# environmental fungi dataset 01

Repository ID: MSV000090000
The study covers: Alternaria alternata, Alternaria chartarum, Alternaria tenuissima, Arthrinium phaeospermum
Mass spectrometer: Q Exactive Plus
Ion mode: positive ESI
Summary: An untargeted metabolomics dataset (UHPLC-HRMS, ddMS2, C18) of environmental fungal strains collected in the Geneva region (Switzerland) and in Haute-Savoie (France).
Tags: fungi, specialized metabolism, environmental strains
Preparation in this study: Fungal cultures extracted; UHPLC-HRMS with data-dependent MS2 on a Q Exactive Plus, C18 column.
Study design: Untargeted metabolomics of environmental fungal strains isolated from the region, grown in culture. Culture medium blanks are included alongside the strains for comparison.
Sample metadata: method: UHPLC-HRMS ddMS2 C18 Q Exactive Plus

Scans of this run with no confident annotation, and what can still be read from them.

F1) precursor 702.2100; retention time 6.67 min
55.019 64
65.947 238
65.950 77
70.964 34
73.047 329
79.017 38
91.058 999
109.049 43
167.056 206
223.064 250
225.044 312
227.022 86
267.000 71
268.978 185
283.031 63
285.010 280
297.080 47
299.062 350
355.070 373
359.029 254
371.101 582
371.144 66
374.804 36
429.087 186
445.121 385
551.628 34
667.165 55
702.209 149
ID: Likely siloxane background ion. Confidence 0.95.

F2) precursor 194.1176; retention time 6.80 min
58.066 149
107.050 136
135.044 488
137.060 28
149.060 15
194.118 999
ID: Fragments with one fitting formula: 137.060 C8H9O2+, 107.050 C7H7O+. Formula: undetermined. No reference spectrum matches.

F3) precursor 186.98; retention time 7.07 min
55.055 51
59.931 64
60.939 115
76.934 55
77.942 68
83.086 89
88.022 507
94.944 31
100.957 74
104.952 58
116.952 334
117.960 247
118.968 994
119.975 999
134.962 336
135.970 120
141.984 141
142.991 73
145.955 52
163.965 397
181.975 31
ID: Likely inorganic or metal-containing ion. Confidence 0.80.

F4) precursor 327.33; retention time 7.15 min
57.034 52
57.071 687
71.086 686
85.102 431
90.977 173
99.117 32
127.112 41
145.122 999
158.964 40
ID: Fragments with one fitting formula: 85.102 C6H13+. Formula: undetermined. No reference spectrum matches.

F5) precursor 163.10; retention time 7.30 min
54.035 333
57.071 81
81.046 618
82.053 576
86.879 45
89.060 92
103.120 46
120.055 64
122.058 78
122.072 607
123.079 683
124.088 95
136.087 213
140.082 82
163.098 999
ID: The ion at 82.053 would be the monomer if this is a proton-bound dimer. Fragments with one fitting formula: 136.087 C7H10N3+, 122.072 C6H8N3+. Formula: undetermined. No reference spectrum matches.

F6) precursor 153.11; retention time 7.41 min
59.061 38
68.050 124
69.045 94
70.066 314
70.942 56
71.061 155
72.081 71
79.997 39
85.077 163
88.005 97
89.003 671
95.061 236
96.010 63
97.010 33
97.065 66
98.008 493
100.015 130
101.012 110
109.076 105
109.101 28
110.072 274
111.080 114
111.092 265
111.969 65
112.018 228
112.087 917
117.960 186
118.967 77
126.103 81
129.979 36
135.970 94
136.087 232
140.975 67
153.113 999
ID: Fragments with one fitting formula: 85.077 C4H9N2+, 72.081 C4H10N+. Formula: undetermined. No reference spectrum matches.

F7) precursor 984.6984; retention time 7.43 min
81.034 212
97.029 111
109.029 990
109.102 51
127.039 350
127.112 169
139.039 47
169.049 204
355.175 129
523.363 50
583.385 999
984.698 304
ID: Fragments with one fitting formula: 127.112 C8H15O+, 127.039 C6H7O3+, 109.102 C8H13+, 109.029 C6H5O2+, 97.029 C5H5O2+. Formula: undetermined. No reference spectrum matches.

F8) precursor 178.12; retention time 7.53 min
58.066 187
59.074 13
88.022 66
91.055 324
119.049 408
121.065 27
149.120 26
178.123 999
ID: Formula: undetermined. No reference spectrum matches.
